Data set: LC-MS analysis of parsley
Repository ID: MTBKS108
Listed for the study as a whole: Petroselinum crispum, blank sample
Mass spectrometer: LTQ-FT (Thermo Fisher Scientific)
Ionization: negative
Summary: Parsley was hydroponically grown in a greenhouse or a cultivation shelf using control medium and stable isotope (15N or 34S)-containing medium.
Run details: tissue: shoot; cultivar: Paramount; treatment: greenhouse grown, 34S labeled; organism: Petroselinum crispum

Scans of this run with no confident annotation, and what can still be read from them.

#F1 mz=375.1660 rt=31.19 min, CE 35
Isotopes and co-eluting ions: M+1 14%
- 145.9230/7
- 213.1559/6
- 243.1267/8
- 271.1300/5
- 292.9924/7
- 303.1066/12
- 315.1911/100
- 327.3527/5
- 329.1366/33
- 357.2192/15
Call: Tentative composition C17H27O9-. This scan alone may not settle the call. Much of the strong signal is not assigned to this ion.

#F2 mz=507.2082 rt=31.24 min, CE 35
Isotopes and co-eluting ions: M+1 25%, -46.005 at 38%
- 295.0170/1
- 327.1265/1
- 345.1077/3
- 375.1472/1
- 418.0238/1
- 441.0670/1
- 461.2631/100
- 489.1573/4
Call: Tentative composition C22H35O13-. This scan alone may not settle the call. Much of the strong signal is not assigned to this ion.

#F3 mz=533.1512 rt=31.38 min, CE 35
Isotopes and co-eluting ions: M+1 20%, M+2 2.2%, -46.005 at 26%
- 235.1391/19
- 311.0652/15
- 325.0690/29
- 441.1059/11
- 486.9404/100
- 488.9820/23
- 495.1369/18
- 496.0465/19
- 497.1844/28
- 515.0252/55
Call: Tentative composition C22H29O15-. Another ion of the same compound would help confirm this. Much of the strong signal is not assigned to this ion.

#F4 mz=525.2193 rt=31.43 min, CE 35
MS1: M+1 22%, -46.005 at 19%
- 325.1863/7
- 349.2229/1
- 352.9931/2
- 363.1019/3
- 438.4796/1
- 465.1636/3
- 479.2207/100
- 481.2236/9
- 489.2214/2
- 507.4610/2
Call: Tentative composition C22H37O14-.

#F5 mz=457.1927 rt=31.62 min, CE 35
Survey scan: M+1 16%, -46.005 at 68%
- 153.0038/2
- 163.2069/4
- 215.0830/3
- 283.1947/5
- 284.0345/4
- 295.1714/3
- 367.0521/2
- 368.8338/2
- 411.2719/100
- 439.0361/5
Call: Tentative composition C18H33O13-. Another ion of the same compound would help confirm this. Much of the strong signal is not assigned to this ion.

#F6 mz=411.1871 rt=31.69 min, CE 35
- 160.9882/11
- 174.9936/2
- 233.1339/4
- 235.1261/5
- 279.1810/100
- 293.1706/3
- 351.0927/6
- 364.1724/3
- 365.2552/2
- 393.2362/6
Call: Tentative composition C17H31O11-. This scan alone may not settle the call. The spectrum may be mixed.
Fragment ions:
- 279.1810 C13H27O6-

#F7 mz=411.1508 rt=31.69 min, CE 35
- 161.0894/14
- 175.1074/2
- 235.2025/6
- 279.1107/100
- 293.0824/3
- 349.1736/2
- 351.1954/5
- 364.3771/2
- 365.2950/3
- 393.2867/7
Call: Tentative composition C16H27O12-. The spectrum may be mixed.

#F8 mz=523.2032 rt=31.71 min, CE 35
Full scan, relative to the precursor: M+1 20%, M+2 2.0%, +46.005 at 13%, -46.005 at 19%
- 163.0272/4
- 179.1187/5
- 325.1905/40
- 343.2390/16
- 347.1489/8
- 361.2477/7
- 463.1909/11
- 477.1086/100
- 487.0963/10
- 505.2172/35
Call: Tentative composition C22H35O14-. This scan alone may not settle the call. Much of the strong signal is not assigned to this ion.

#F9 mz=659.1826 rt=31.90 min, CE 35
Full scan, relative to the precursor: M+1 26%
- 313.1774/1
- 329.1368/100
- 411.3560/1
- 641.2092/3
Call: Tentative composition C28H35O18-. This scan alone may not settle the call.

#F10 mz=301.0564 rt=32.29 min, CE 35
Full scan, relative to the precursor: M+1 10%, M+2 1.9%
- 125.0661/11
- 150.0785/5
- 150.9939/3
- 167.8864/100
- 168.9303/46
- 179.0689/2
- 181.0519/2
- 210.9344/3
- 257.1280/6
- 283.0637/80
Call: Reads as inorganic or metal-containing ion.

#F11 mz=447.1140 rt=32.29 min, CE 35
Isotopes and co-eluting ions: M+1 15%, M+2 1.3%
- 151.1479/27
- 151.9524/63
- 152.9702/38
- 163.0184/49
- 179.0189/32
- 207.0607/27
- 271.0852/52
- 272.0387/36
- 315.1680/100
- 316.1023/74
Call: Tentative composition C18H23O13-. This scan alone may not settle the call. Much of the strong signal is not assigned to this ion.

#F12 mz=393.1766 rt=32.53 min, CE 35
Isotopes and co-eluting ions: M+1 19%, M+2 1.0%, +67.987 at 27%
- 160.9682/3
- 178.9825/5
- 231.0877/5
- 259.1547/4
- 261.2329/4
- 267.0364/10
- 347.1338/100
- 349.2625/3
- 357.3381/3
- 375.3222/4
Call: Tentative composition C17H29O10-. This scan alone may not settle the call.
Fragment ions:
- 178.9825 C4H3O8-
- 231.0877 C10H15O6-
- 267.0364 C8H11O10-
- 347.1338 C15H23O9- (C2H6O lost)

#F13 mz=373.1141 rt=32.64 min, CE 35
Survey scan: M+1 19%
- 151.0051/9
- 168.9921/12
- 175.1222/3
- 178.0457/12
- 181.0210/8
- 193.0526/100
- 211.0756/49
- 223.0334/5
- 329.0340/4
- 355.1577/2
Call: Tentative composition C16H21O10-. This scan alone may not settle the call. Much of the strong signal is not assigned to this ion.

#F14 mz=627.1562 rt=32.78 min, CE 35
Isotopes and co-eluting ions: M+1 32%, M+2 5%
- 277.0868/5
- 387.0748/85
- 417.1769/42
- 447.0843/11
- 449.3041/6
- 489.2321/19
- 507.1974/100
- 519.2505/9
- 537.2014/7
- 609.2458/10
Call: Tentative composition C27H31O17-. This scan alone may not settle the call. Much of the strong signal is not assigned to this ion.

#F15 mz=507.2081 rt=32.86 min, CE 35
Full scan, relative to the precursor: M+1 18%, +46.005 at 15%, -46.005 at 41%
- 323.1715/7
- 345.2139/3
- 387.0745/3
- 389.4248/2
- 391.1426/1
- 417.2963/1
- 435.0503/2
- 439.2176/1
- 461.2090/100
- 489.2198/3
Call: Composition C22H35O13-; not identified further. This scan alone may not settle the call.

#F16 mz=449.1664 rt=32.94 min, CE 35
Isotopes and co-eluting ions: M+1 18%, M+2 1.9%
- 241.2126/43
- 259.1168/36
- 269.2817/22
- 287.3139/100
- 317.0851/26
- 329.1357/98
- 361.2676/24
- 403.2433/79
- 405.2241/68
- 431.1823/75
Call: Tentative composition C19H29O12-. This scan alone may not settle the call. Much of the strong signal is not assigned to this ion.

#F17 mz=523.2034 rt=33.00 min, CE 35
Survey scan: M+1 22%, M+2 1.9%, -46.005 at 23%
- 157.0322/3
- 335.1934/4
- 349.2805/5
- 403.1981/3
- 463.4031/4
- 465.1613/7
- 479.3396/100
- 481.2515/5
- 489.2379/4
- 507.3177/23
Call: Tentative composition C22H35O14-. This scan alone may not settle the call. Much of the strong signal is not assigned to this ion.

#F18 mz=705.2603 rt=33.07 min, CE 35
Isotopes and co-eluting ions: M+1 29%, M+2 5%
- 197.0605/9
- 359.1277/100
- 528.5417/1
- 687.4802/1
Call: Tentative composition C31H45O18-.
Fragment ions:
- 197.0605 C13H9O2-
- 359.1277 C23H19O4-

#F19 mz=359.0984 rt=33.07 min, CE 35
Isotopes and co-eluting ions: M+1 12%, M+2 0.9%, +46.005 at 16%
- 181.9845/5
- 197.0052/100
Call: Composition C15H19O10-; not identified further. This scan alone may not settle the call. Much of the strong signal is not assigned to this ion.

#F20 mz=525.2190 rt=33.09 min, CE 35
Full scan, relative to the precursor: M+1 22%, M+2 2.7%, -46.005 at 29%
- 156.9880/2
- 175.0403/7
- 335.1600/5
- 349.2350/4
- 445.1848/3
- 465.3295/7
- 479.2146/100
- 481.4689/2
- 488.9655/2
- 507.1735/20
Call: Losses from the precursor: CH2O2 to 479.2146. No confident formula. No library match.

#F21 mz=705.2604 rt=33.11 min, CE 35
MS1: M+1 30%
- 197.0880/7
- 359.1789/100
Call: Tentative composition C31H45O18-. This scan alone may not settle the call.

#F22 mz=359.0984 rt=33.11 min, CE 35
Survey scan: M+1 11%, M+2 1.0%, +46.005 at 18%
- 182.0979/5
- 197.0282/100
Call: Composition C15H19O10-; not identified further. This scan alone may not settle the call. Much of the strong signal is not assigned to this ion.

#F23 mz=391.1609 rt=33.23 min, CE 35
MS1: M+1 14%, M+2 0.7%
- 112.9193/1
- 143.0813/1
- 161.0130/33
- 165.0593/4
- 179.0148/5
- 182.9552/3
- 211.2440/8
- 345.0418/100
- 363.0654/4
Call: Composition C17H27O10-; not identified further. This scan alone may not settle the call. Much of the strong signal is not assigned to this ion.

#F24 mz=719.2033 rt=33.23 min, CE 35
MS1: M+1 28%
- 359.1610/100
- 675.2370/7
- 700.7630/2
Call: Tentative composition C30H39O20-. This scan alone may not settle the call. Much of the strong signal is not assigned to this ion.

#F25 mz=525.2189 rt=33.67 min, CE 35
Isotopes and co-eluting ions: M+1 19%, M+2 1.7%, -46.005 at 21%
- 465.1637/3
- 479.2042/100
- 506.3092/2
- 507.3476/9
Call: Tentative composition C22H37O14-. This scan alone may not settle the call. Much of the strong signal is not assigned to this ion.

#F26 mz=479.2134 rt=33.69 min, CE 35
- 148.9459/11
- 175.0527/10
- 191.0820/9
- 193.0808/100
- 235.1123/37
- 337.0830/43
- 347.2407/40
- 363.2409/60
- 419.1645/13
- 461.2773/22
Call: Tentative composition C21H35O12-. Another ion of the same compound would help confirm this. Much of the strong signal is not assigned to this ion. The spectrum may be mixed.

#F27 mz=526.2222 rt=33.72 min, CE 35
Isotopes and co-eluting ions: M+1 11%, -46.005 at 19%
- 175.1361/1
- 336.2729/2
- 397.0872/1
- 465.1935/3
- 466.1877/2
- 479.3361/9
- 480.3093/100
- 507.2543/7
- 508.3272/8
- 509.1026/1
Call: Tentative composition C22H37O14-. What was isolated is the M+1 isotope of that ion.

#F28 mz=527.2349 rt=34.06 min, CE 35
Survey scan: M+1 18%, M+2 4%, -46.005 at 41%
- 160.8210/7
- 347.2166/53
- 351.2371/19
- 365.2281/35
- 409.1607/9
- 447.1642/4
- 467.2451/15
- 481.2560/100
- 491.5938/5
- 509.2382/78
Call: Tentative composition C22H39O14-. This scan alone may not settle the call. Much of the strong signal is not assigned to this ion.

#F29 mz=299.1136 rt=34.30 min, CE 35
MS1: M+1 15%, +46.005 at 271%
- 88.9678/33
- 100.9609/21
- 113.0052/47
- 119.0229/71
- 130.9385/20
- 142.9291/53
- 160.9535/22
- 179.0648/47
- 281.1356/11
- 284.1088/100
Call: Tentative composition C14H19O7-. Much of the strong signal is not assigned to this ion.

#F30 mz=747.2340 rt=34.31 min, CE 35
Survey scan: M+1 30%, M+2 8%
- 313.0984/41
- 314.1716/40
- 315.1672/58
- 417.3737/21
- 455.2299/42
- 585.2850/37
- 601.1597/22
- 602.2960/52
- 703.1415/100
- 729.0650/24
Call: Tentative composition C32H43O20-. This scan alone may not settle the call. Much of the strong signal is not assigned to this ion.
